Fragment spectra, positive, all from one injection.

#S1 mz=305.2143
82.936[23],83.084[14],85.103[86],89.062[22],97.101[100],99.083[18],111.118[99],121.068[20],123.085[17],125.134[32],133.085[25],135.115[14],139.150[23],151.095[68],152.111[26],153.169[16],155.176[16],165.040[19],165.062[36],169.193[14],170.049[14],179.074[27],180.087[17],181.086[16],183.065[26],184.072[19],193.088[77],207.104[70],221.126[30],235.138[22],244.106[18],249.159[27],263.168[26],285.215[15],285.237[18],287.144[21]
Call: Tentative composition C16H33O3S+. A better scan would help confirm this. RT 5.3 min.

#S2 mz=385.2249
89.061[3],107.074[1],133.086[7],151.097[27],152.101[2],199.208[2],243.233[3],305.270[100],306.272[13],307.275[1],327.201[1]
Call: Tentatively 2-[2-(2-undecoxyethoxy)ethoxy]ethyl hydrogen sulfate, CCCCCCCCCCCOCCOCCOCCOS(=O)(=O)O or a related isomer (C17H36O7S, [M+H]+). Likely class: Organic sulfuric acids and derivatives. (p = 0.62). RT 5.4 min.
Ranked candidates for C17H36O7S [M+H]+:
  2-[2-(2-undecoxyethoxy)ethoxy]ethyl hydrogen sulfate, CCCCCCCCCCCOCCOCCOCCOS(=O)(=O)O 0.62
  none of these 0.38
Peak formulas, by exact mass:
  133.086 C6H13O3+
  151.097 C6H15O4+
  305.270 C17H37O4+ (SO3 lost)

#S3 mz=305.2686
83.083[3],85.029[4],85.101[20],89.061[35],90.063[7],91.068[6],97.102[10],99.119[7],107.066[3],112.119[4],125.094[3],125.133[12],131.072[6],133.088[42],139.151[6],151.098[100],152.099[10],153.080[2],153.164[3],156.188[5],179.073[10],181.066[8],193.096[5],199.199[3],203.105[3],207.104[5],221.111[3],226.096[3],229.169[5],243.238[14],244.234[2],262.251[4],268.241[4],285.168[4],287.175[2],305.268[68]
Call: Ion formula C17H37O4+; adduct and structure open. A better scan would help confirm this. RT 5.4 min.

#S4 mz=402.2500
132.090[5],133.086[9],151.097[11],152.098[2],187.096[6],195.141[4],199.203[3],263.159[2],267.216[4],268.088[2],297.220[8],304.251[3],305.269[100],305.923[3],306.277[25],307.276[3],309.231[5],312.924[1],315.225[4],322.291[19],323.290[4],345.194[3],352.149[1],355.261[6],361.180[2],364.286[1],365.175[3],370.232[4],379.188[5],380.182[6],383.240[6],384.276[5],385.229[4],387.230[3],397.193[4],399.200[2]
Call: Ion C17H40NO7S+, likely [M+NH4]+ of C17H36O7S; structure open. Likely class: Organic sulfuric acids and derivatives. Another ion of the same compound would help confirm this. (p = 0.86). RT 5.4 min.
Peak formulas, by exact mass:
  133.086 C6H13O3+
  151.097 C6H15O4+
  187.096 C9H15O4+
  305.269 C17H37O4+ (H3NO3S lost)

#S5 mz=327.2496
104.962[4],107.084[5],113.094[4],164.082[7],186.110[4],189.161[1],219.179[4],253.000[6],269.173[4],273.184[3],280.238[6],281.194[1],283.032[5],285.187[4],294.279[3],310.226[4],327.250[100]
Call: Tentative composition C19H35O4+. A better scan would help confirm this. RT 5.4 min.

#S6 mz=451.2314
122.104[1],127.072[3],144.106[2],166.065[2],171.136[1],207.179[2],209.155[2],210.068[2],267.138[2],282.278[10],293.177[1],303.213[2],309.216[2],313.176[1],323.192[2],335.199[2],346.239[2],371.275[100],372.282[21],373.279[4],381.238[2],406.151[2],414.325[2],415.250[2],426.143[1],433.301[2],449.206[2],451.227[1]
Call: Tentatively CCCCCCCCCCCOCCOCCOCCOCCOS(=O)(=O)O or a related isomer (C19H40O8S, [M+Na]+). Likely class: Organic sulfuric acids and derivatives. Another ion of the same compound would help confirm this. (p = 0.54). RT 5.4 min.
Peak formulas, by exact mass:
  371.275 C19H40NaO5+ (SO3 lost)

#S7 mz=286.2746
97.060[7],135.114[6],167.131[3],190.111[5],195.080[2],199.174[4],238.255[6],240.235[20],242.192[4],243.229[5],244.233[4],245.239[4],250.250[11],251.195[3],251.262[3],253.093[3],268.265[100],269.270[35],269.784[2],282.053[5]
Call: Ion formula C17H36NO2+; adduct and structure open. A better scan would help confirm this. (p = 0.95). RT 5.5 min.
Peak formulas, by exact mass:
  238.255 C16H32N+ (CH4O2 lost)
  268.265 C17H34NO+ (H2O lost)

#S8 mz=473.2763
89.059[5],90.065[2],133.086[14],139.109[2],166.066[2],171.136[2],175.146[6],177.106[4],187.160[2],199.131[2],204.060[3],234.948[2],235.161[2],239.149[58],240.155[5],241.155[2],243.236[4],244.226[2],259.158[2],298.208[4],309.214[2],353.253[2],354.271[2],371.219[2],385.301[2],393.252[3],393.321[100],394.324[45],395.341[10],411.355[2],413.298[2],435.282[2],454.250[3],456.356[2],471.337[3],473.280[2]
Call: Ion C21H45O9S+, likely [M+H]+ of C21H44O9S; structure open. Likely class: Organic sulfuric acids and derivatives. (p = 0.87). RT 5.5 min.
Ranked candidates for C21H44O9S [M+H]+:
  CCCCCCCCCCCOCCOCCOCCOCCOCCOS(=O)(=O)O (in silico) 0.20
  none of these 0.80
Peak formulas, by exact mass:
  89.059 C4H9O2+
  133.086 C6H13O3+
  175.146 C13H19+
  239.149 C10H23O6+
  393.321 C21H45O6+ (SO3 lost)
  473.280 C21H45O9S+ precursor

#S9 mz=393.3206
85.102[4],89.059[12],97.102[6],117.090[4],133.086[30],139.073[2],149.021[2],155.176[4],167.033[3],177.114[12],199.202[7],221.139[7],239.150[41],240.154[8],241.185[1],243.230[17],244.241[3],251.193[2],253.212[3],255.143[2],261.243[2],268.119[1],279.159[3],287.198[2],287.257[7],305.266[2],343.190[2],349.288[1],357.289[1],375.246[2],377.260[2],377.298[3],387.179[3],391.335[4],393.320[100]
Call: Ion C21H45O6+, likely [M+H]+ of C21H44O6; structure open. Likely class: Organooxygen compounds. (p = 0.84). RT 5.5 min.
Ranked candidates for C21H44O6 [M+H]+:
  2-[2-[2-[2-(2-undecoxyethoxy)ethoxy]ethoxy]ethoxy]ethanol, CCCCCCCCCCCOCCOCCOCCOCCOCCO 0.38
  CCCCCCCC(C)CCOCCOCCOCCOCCOCCO 0.08
  CCCCCCCCC(C)COCCOCCOCCOCCOCCO 0.05
  CCCCCCC(C)CCCOCCOCCOCCOCCOCCO 0.04
  CCCC(C)CCCCCCOCCOCCOCCOCCOCCO 0.03
  none of these 0.42
Peak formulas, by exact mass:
  85.102 C6H13+
  97.102 C7H13+
  117.090 C6H13O2+
  239.150 C10H23O6+ (C11H22 lost)
  243.230 C15H31O2+ (C6H14O4 lost)
  261.243 C15H33O3+ (C6H12O3 lost)
  287.257 C17H35O3+ (C4H10O3 lost)
  393.320 C21H45O6+ precursor

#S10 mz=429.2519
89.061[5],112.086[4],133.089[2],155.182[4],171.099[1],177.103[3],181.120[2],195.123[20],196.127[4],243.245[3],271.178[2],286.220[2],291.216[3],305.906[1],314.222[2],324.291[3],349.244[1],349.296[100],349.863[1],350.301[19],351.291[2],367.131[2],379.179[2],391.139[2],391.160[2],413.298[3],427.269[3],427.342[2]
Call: Tentative composition C19H41O8S+. Another ion of the same compound would help confirm this. (p = 0.71). RT 5.5 min.
Peak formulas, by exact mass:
  89.061 C4H9O2+
  195.123 C8H19O5+
  349.296 C19H41O5+ (SO3 lost)

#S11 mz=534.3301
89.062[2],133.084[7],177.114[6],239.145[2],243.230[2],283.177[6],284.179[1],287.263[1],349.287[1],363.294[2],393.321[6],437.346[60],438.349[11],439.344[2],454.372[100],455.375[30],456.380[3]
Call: Ion C23H52NO10S+, likely [M+NH4]+ of C23H48O10S; structure open. RT 5.6 min.

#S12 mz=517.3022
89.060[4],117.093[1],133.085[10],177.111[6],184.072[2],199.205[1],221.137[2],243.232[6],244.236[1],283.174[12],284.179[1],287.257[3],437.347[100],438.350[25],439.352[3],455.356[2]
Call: Ion C23H49O10S+, likely [M+H]+ of C23H48O10S; structure open. Likely class: Organic sulfuric acids and derivatives. (p = 0.90). RT 5.6 min.
Ranked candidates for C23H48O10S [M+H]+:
  CCCCCCCCCCCOCCOCCOCCOCCOCCOCCOS(=O)(=O)O (in silico) 0.18
  none of these 0.82
Peak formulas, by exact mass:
  133.085 C6H13O3+
  177.111 C8H17O4+
  243.232 C15H31O2+
  437.347 C23H49O7+ (SO3 lost)

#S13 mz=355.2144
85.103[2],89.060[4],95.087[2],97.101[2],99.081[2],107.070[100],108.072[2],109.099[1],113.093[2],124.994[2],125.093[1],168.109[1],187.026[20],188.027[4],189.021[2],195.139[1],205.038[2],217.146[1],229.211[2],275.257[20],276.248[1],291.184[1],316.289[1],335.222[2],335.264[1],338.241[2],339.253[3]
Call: [M+H]+ of C16H34O6S; probably 2-(2-dodecoxyethoxy)ethyl hydrogen sulfate, CCCCCCCCCCCCOCCOCCOS(=O)(=O)O or a near isomer. Likely class: Organic sulfuric acids and derivatives. (p = 0.74). RT 5.6 min.
Ranked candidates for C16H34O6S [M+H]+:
  2-(2-dodecoxyethoxy)ethyl hydrogen sulfate, CCCCCCCCCCCCOCCOCCOS(=O)(=O)O 0.74
  none of these 0.26
Peak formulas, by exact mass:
  89.060 C4H9O2+
  107.070 C4H11O3+
  187.026 C4H11O6S+ (C12H24 lost)
  275.257 C16H35O3+ (SO3 lost)

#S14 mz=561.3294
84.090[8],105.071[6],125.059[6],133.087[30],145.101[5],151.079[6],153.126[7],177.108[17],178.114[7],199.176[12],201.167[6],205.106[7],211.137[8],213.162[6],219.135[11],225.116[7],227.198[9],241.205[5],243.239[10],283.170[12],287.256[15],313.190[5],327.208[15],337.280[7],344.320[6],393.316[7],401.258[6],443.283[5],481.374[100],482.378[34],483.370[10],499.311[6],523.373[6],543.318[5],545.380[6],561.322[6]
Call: Tentatively CCCCCCCCCCCOCCOCCOCCOCCOCCOCCOCCOS(=O)(=O)O or a related isomer (C25H52O11S, [M+H]+). Likely class: Organic sulfuric acids and derivatives. A better scan would help confirm this. (p = 0.69). RT 5.6 min.
Ranked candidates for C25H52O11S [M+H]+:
  CCCCCCCCCCCOCCOCCOCCOCCOCCOCCOCCOS(=O)(=O)O 0.69
  none of these 0.31
Peak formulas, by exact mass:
  125.059 C7H9O2+
  145.101 C11H13+
  151.079 C6H15O2S+
  201.167 C12H25S+
  205.106 C9H17O5+
  213.162 C16H21+
  225.116 C9H21O4S+
  287.256 C17H35O3+
  481.374 C25H53O8+ (SO3 lost)
  499.311 C23H47O11+ (C2H6S lost)
  543.318 C25H51O10S+ (H2O lost)

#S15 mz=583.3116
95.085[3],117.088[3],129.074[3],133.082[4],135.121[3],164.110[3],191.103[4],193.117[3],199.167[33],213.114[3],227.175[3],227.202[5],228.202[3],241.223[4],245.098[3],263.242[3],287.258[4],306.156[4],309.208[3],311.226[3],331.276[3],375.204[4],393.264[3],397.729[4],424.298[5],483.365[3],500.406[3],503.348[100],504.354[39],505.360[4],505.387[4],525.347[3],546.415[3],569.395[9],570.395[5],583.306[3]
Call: Ion formula C25H52NaO11S+; adduct and structure open. Another ion of the same compound would help confirm this. Much of the strong signal is not assigned to this ion. RT 5.6 min.

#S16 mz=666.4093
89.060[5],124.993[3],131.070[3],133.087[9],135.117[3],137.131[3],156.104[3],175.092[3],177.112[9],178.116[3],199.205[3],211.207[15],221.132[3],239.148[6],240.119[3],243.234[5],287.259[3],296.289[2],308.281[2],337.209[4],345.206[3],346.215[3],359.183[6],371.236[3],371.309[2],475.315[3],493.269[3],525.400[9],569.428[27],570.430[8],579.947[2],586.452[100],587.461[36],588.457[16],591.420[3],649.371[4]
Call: Tentative composition C29H64NO13S+. RT 5.6 min.

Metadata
Source: Homo sapiens
Acquired on: maXis
Preparation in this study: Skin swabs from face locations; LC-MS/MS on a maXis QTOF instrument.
Treatment: Colgate facial cleanser
Time: day 1, 24 hours after first use
Material: facial skin swab
Dataset: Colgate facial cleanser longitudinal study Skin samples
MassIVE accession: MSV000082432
